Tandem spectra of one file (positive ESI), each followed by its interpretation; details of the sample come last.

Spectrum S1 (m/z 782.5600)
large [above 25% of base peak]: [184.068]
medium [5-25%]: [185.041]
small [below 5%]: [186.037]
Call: Tentative composition C44H79NO8P+. The selected precursor is its M+2 isotope peak. Retention time: 16.9 min.

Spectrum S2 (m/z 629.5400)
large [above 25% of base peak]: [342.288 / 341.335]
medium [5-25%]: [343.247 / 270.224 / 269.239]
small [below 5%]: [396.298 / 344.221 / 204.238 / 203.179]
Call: Tentative composition C41H71O4+. The selected precursor is its M+2 isotope peak. Retention time: 17.0 min.

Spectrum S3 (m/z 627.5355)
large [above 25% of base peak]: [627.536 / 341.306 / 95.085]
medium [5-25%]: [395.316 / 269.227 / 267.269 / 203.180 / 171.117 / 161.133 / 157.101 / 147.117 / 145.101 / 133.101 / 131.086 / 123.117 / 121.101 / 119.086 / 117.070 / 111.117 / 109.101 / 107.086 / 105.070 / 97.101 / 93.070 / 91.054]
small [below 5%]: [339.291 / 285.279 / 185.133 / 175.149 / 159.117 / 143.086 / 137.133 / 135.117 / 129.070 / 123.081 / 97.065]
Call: Tentative composition C41H71O4+. Retention time: 17.0 min.

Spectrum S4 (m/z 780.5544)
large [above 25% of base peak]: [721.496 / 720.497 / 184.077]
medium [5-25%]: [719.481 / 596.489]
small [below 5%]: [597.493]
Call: Assigned ions: 720.497 C41H71NO7P+, 184.077 C12H10NO+. Likely formula C44H78NO8P ([M+H]+, ion C44H79NO8P+). Likely class: Glycerophospholipids. Retention time: 17.1 min.

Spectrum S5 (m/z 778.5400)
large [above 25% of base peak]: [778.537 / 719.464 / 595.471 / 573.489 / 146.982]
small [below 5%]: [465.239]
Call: Tentative composition C42H78NNaO8P+. Likely class: Glycerophospholipids. Retention time: 17.2 min.

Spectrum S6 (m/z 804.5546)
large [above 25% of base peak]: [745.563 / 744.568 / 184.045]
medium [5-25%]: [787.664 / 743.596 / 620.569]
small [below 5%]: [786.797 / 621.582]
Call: Tentative composition C44H80NNaO8P+. This scan alone may not settle the call. Retention time: 17.2 min.

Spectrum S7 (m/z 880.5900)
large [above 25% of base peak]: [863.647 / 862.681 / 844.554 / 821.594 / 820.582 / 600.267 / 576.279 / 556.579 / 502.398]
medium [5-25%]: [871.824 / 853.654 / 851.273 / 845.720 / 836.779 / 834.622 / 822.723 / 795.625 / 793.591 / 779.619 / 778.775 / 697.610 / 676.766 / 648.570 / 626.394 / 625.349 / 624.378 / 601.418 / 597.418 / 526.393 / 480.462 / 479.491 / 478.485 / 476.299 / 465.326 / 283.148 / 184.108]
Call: Tentative composition C45H87NO13P+. This scan alone may not settle the call. Retention time: 17.3 min.

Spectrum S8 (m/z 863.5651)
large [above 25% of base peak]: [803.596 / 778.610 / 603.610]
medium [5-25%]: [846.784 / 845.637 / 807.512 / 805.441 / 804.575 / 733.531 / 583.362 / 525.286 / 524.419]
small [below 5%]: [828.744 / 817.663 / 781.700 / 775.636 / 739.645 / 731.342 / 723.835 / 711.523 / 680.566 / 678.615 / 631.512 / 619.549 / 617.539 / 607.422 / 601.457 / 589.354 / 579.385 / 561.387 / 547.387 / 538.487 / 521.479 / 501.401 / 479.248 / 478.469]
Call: Tentative composition C45H84O13P+. This scan alone may not settle the call. Some main peaks are unassigned, so the spectrum may be mixed. Retention time: 17.3 min.

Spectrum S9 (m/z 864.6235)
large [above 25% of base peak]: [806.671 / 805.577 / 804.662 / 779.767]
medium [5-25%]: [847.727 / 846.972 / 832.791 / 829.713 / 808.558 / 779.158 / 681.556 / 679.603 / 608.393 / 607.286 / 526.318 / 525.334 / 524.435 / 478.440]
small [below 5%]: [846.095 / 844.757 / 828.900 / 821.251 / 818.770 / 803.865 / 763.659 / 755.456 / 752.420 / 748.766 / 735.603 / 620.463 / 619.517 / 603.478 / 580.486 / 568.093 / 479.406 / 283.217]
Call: Tentative composition C46H90NO11S+. This scan alone may not settle the call. Some main peaks are unassigned, so the spectrum may be mixed. Retention time: 17.4 min.

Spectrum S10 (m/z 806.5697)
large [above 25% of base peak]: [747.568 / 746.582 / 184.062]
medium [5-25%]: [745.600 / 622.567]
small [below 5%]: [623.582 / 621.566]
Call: Likely formula C46H80NO8P ([M+H]+, ion C46H81NO8P+). Likely class: Glycerophospholipids. Retention time: 17.6 min.

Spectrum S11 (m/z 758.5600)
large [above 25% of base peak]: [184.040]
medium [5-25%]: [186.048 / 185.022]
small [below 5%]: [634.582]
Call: Ranked ion formulas (unconfirmed): C42H82NO6P2+ 0.34. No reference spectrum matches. Retention time: 17.8 min.

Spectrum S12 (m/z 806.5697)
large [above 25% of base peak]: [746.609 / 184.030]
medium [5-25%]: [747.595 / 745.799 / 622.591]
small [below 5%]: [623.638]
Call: Tentative composition C46H81NO8P+. This scan alone may not settle the call. Retention time: 17.9 min.

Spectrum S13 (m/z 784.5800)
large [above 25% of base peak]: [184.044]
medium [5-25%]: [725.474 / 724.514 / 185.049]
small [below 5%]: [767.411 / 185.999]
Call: Tentative composition C44H83NO8P+. Likely class: Glycerophospholipids. Retention time: 17.9 min.

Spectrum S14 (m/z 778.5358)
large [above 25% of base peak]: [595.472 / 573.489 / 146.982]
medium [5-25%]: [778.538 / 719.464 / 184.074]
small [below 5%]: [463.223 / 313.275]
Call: Mass differences fit C3H9N to 719.464. Tentative composition C42H78NNaO8P+. Likely class: Glycerophospholipids. Retention time: 18.0 min.

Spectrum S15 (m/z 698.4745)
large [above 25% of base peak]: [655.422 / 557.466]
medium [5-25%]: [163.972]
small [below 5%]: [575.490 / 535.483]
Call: Likely formula C36H70NO8P ([M+Na]+, ion C36H70NNaO8P+). Likely class: Glycerophospholipids. This scan alone may not settle the call. Retention time: 18.1 min.

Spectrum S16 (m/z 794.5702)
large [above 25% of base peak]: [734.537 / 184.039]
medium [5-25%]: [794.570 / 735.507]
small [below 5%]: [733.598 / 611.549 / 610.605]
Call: Tentative composition C45H81NO8P+. This scan alone may not settle the call. Retention time: 18.1 min.

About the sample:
Instrument: LTQ Velos ETD
Run type: pooled QC
Method: LC-MS/MS lipidomics, positive mode
Dataset: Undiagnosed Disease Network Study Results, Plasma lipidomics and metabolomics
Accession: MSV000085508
